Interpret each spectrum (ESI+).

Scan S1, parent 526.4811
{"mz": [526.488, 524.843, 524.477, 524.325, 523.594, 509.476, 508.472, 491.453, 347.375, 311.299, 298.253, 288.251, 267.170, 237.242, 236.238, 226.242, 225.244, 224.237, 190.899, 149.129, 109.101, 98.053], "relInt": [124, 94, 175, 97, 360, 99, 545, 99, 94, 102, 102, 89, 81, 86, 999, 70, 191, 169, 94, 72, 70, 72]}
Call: Tentative composition C32H64NO4+. Observed at 540 s.
Peak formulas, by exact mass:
109.101: C8H13+
224.237: C15H30N+
236.238: C16H30N+
288.251: C16H34NO3+
508.472: C32H62NO3+ loss of H2O
526.488: C32H64NO4+ precursor

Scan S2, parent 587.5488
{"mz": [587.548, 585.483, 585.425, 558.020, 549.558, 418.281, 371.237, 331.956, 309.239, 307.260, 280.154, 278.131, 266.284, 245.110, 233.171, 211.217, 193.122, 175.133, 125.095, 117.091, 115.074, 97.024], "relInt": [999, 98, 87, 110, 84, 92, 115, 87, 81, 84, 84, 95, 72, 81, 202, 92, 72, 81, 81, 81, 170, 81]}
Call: Tentative composition C36H72N2NaO2+. This ion alone may not settle the call. Observed at 540 s.

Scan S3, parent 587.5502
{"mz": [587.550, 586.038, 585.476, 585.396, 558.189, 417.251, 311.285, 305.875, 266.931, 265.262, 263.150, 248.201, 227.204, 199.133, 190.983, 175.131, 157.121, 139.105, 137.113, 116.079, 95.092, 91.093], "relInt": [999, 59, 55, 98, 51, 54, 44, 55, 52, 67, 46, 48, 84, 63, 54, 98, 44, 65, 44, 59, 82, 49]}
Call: Tentative composition C36H72N2NaO2+. This ion alone may not settle the call. Observed at 541 s.

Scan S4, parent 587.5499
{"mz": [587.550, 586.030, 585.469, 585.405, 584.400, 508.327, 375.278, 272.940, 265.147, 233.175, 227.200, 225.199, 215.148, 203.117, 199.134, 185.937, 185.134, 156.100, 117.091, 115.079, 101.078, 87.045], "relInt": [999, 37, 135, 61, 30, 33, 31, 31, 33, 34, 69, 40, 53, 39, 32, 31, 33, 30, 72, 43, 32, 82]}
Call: Tentative composition C36H72N2NaO2+. This ion alone may not settle the call. Observed at 542 s.

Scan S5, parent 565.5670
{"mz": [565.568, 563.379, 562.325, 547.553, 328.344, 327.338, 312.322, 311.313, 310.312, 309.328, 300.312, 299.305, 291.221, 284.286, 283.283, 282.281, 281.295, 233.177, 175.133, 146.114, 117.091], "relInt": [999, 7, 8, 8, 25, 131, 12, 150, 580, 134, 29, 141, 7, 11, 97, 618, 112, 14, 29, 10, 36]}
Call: Composition C36H73N2O2+; not identified further. Class: Fatty Acyls. Observed at 542 s.
Peak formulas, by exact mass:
117.091: C6H13O2+
281.295: C18H37N2+
299.305: C18H39N2O+
309.328: C20H41N2+
310.312: C20H40NO+
327.338: C20H43N2O+
565.568: C36H73N2O2+ precursor

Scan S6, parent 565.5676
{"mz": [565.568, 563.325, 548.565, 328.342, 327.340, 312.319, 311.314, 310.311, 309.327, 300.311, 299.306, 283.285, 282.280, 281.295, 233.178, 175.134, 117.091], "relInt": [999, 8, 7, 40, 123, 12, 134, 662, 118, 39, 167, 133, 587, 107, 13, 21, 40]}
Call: Likely N-[2-(hexadecanoylamino)ethyl]octadecanamide, CCCCCCCCCCCCCCCCCC(=O)NCCNC(=O)CCCCCCCCCCCCCCC or a close isomer (C36H72N2O2, [M+H]+). Class: Fatty Acyls. Observed at 543 s.
Structure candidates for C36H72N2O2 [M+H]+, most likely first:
N-[2-(hexadecanoylamino)ethyl]octadecanamide, CCCCCCCCCCCCCCCCCC(=O)NCCNC(=O)CCCCCCCCCCCCCCC, p=73%
not listed, p=27%
Peak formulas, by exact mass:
117.091: C6H13O2+
281.295: C18H37N2+
282.280: C18H36NO+
299.306: C18H39N2O+
309.327: C20H41N2+
310.311: C20H40NO+
565.568: C36H73N2O2+ precursor

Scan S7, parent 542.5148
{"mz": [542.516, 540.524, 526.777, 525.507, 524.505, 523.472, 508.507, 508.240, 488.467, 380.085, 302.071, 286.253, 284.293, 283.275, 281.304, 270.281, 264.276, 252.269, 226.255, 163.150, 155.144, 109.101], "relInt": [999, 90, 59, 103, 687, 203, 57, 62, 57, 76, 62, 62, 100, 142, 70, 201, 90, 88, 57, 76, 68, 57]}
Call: Tentative composition C33H68NO4+. Observed at 544 s.

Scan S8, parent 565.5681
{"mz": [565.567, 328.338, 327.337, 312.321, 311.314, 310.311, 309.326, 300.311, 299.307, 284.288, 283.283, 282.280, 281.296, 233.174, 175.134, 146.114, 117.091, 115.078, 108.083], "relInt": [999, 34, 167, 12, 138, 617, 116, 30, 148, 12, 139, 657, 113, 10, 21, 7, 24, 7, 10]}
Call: Likely N-[2-(hexadecanoylamino)ethyl]octadecanamide, CCCCCCCCCCCCCCCCCC(=O)NCCNC(=O)CCCCCCCCCCCCCCC or a close isomer (C36H72N2O2, [M+H]+). Class: Fatty Acyls. Observed at 544 s.
Structure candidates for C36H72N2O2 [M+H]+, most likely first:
N-[2-(hexadecanoylamino)ethyl]octadecanamide, CCCCCCCCCCCCCCCCCC(=O)NCCNC(=O)CCCCCCCCCCCCCCC, p=73%
not listed, p=27%
Peak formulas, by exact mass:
281.296: C18H37N2+
282.280: C18H36NO+
299.307: C18H39N2O+
309.326: C20H41N2+
310.311: C20H40NO+
327.337: C20H43N2O+
565.567: C36H73N2O2+ precursor

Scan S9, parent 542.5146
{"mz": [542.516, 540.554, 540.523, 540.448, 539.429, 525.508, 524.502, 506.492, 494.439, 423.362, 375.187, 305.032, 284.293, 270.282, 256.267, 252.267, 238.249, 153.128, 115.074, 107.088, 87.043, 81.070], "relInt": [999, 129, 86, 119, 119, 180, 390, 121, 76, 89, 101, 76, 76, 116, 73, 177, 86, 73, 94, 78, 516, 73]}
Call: Tentative composition C33H68NO4+. Observed at 544 s.

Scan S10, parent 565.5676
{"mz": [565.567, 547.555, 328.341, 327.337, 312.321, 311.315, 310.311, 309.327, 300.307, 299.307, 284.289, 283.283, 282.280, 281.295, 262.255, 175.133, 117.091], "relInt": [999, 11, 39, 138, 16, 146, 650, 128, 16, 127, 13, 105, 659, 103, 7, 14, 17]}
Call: Likely N-[2-(hexadecanoylamino)ethyl]octadecanamide, CCCCCCCCCCCCCCCCCC(=O)NCCNC(=O)CCCCCCCCCCCCCCC or a close isomer (C36H72N2O2, [M+H]+). Class: Fatty Acyls. Observed at 545 s.
Structure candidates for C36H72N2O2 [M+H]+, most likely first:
N-[2-(hexadecanoylamino)ethyl]octadecanamide, CCCCCCCCCCCCCCCCCC(=O)NCCNC(=O)CCCCCCCCCCCCCCC, p=73%
not listed, p=27%
Peak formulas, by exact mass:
281.295: C18H37N2+
282.280: C18H36NO+
299.307: C18H39N2O+
309.327: C20H41N2+
310.311: C20H40NO+
327.337: C20H43N2O+
565.567: C36H73N2O2+ precursor

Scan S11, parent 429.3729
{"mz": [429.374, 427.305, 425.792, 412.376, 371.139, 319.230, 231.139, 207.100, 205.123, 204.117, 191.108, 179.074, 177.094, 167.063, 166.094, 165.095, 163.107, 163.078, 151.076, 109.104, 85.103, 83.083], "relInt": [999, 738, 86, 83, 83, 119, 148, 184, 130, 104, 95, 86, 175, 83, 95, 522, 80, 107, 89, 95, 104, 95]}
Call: Tentative composition C29H49O2+. Observed at 546 s.

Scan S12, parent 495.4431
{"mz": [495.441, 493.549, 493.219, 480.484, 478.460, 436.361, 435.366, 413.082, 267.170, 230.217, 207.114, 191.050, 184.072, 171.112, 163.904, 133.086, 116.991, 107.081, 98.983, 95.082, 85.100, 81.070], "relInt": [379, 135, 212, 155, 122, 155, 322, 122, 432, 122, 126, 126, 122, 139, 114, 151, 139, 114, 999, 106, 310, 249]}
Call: Low-mass fragments fit 133.086 C6H13O3+, 107.081 C3H11N2O2+, 81.070 C6H9+. Observed at 546 s.

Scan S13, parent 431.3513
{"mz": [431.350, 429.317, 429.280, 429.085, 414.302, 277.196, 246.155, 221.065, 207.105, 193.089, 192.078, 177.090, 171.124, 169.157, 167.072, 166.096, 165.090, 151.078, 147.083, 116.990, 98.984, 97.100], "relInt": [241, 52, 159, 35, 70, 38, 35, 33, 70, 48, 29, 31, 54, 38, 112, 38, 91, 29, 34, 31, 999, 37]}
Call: Tentative composition C28H47O3+. This scan alone may not settle the call. Much of the strong signal is not assigned to this ion. Observed at 549 s.

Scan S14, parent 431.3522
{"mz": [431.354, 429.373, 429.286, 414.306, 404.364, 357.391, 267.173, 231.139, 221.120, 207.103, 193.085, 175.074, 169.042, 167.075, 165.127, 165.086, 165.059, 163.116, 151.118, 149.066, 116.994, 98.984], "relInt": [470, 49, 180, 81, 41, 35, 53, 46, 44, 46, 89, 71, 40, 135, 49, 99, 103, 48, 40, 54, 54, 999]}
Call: Tentative composition C28H47O3+. This scan alone may not settle the call. Much of the strong signal is not assigned to this ion. Observed at 550 s.

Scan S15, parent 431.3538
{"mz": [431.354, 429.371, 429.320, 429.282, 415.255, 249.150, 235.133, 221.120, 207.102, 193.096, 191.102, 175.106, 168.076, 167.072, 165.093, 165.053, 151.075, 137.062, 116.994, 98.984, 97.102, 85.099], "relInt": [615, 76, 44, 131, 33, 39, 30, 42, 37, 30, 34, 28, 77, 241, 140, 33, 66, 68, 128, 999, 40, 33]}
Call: Tentative composition C28H47O3+. This scan alone may not settle the call. Much of the strong signal is not assigned to this ion. Observed at 551 s.

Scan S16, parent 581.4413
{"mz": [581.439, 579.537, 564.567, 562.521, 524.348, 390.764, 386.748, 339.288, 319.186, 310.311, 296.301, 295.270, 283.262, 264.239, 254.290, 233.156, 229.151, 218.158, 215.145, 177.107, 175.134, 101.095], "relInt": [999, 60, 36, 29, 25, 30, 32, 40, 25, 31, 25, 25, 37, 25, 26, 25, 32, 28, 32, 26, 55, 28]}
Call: Tentative composition C32H62NaO7+. This scan alone may not settle the call. Observed at 551 s.

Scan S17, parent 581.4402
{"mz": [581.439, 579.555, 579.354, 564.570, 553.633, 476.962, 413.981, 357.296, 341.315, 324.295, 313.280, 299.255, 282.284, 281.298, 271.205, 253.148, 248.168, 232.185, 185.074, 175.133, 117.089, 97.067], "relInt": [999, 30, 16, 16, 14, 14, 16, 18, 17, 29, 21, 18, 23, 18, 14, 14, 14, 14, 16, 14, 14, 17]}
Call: Tentative composition C32H62NaO7+. This scan alone may not settle the call. Observed at 552 s.

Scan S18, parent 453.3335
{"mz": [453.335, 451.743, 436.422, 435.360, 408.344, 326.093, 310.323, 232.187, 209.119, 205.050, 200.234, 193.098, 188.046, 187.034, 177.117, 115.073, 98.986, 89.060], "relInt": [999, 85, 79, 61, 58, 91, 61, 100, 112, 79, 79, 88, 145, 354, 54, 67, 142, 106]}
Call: Tentative composition C30H45O3+. This scan alone may not settle the call. Observed at 553 s.

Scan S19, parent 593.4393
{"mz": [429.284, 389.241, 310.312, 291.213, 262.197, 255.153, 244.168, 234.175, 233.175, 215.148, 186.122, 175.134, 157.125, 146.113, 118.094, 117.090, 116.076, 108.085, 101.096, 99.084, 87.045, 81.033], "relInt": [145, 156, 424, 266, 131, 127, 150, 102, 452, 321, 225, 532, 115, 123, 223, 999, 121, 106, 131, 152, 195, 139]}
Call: Tentatively the lipid HexCer 24:1;O3 (C30H57NO9, [M+NH4]+). This scan alone may not settle the call. Observed at 554 s.
Peak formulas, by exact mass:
81.033: C5H5O+
101.096: C6H13O+
117.090: C6H13O2+
175.134: C12H17N+•
233.175: C12H25O4+
244.168: C16H22NO+
255.153: C9H23N2O6+
310.312: C20H40NO+

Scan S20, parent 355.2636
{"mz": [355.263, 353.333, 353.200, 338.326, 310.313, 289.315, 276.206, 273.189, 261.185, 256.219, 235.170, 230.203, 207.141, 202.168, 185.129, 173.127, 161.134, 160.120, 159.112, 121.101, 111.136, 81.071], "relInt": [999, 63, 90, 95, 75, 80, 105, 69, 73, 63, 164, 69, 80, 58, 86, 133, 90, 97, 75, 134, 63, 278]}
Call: Composition C24H35O2+; not identified further. Observed at 556 s.

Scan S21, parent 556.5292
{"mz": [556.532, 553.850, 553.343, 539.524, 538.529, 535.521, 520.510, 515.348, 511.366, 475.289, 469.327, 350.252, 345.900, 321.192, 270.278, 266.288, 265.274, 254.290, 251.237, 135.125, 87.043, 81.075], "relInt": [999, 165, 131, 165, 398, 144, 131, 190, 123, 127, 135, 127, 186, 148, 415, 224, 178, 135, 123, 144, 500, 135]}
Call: Tentative composition C34H70NO4+. Much of the strong signal is not assigned to this ion. Observed at 556 s.

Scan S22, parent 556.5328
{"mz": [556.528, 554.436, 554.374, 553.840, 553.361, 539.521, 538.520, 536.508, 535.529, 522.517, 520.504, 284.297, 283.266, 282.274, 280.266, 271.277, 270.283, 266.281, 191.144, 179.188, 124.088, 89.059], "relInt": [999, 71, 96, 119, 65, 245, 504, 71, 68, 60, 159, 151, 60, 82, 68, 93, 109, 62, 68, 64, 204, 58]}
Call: Composition C34H70NO4+; not identified further. This scan alone may not settle the call. Observed at 557 s.

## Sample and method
Source: Homo sapiens
MS platform: maXis
Study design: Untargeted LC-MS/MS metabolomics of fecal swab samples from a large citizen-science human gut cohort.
Clinical group: healthy
Material: feces
Extract: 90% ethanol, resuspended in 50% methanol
Project: AmericanGut3K dataset
Keywords: Fecal
Accession: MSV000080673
